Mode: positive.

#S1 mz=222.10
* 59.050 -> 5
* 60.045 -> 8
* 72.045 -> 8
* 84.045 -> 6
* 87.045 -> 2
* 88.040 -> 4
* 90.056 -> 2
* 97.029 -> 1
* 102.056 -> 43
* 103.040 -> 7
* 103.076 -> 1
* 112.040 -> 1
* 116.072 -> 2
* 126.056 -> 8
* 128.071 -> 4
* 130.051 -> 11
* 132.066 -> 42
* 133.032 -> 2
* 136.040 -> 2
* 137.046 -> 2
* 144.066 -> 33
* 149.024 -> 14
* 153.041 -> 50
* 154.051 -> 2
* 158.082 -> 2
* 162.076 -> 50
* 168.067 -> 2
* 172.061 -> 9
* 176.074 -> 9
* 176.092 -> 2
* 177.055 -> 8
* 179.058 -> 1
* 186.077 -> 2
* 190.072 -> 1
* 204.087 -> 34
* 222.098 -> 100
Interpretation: Low-mass fragments fit 102.056 C4H8NO2+, 88.040 C3H6NO2+, 84.045 C4H6NO+, 72.045 C3H6NO+, 60.045 C2H6NO+, 59.050 C3H7O+. tR 169 s.

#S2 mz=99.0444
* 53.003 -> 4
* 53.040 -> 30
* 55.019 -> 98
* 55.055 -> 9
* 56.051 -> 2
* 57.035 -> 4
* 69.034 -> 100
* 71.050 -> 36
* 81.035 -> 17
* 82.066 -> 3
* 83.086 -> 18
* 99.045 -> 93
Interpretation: Low-mass fragments fit 81.035 C5H5O+, 71.050 C4H7O+, 69.034 C4H5O+, 55.055 C4H7+. tR 170 s.

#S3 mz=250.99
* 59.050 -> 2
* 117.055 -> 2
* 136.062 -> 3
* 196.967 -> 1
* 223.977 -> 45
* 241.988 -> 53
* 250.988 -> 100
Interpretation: Reads as inorganic or metal-containing ion. Estimated probability 0.80. tR 171 s.

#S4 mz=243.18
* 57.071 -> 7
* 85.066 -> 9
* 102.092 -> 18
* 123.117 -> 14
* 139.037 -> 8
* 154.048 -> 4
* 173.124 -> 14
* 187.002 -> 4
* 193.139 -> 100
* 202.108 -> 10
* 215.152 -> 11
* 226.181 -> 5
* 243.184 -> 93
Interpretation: Low-mass fragments fit 123.117 C9H15+, 102.092 C5H12NO+, 85.066 C5H9O+, 57.071 C4H9+. tR 171 s.

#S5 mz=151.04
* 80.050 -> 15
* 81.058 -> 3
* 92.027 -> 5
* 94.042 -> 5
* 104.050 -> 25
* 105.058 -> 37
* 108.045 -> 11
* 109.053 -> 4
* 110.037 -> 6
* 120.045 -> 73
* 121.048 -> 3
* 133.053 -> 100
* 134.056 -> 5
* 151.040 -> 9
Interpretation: Not annotated. tR 172 s.

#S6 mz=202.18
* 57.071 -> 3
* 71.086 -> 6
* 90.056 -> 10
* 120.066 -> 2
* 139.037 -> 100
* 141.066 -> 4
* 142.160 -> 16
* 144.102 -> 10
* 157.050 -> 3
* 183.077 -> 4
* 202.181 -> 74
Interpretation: Low-mass fragments fit 142.160 C9H20N+, 90.056 C3H8NO2+, 71.086 C5H11+. tR 173 s.

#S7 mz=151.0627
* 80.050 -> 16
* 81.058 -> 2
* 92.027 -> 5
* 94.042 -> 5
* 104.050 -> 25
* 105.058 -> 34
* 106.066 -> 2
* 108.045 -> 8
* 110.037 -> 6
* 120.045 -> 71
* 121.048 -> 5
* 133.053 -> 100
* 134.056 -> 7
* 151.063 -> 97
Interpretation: Low-mass fragments fit 108.045 C6H6NO+, 104.050 C7H6N+, 80.050 C5H6N+. tR 175 s.

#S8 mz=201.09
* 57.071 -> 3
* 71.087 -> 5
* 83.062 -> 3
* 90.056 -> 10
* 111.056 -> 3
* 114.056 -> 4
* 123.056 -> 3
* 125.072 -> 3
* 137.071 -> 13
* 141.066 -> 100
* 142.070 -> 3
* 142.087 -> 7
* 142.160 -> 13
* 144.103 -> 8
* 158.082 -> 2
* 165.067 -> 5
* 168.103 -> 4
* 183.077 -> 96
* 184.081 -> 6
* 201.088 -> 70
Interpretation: No annotation. tR 176 s.

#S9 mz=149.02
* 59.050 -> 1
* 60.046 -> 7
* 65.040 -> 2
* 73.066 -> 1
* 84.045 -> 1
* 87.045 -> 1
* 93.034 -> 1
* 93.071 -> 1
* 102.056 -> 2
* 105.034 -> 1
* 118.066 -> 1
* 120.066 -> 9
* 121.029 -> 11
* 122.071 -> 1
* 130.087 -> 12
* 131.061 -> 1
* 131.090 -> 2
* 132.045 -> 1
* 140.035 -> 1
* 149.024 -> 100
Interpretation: Not annotated. tR 177 s.

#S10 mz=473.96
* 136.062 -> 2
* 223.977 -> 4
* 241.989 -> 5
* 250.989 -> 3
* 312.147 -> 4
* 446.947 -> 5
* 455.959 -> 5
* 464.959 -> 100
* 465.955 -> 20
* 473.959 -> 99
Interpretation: Reads as inorganic or metal-containing ion. Estimated probability 0.80. tR 178 s.

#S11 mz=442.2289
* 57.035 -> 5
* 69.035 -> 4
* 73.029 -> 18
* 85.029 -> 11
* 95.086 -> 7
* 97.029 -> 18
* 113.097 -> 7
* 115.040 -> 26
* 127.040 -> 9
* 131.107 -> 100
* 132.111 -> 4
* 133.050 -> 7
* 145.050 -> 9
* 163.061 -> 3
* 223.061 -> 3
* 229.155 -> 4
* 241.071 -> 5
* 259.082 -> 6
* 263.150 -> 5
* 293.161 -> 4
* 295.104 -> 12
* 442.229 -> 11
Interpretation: Low-mass fragments fit 131.107 C7H15O2+, 127.040 C6H7O3+, 115.040 C5H7O3+, 113.097 C7H13O+, 97.029 C5H5O2+, 95.086 C7H11+, 85.029 C4H5O2+, 73.029 C3H5O2+. tR 180 s.

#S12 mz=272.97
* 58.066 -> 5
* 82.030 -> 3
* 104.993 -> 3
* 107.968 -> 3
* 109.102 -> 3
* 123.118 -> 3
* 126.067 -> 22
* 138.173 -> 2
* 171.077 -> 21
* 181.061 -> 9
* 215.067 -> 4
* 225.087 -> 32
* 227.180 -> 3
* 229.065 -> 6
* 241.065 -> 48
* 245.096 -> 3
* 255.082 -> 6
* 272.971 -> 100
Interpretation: No annotation. tR 180 s.

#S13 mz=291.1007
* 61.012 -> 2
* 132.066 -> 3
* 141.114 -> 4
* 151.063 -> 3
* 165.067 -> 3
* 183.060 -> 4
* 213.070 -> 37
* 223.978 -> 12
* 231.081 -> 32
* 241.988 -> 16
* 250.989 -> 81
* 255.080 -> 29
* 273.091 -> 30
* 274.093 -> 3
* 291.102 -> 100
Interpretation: No annotation. tR 181 s.

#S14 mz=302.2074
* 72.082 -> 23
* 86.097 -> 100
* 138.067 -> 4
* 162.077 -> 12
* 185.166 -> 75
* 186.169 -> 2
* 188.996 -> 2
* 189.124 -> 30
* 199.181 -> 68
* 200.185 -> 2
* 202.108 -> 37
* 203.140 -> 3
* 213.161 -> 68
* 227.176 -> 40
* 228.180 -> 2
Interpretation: Low-mass fragments fit 86.097 C5H12N+, 72.082 C4H10N+. tR 184 s.

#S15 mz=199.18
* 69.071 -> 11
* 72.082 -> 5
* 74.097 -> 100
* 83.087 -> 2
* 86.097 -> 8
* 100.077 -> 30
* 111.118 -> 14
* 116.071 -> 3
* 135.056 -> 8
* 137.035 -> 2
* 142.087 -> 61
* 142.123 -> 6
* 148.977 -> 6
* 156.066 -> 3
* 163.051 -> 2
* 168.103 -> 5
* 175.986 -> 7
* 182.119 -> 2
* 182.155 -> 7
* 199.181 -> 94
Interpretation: Low-mass fragments fit 142.123 C8H16NO+, 111.118 C8H15+, 100.077 C5H10NO+, 86.097 C5H12N+, 74.097 C4H12N+, 69.071 C5H9+. tR 184 s.

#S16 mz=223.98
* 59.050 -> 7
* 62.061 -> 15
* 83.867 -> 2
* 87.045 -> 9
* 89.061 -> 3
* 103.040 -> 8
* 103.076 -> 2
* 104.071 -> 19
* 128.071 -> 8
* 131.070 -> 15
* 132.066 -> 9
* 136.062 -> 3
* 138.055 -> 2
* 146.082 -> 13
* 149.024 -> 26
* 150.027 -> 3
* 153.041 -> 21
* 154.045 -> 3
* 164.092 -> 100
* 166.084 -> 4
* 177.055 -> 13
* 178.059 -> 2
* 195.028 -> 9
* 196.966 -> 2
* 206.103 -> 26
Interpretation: Unknown. tR 185 s.

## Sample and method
Source: Avena barbata
MS platform: Q Exactive
Preparation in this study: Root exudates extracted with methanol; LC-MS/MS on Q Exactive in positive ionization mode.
Setting: hydroponic culture
Extract: methanol
Method: positive mode, MS/MS, Q Exactive
Material: root exudate
Time: 6 weeks
Dataset: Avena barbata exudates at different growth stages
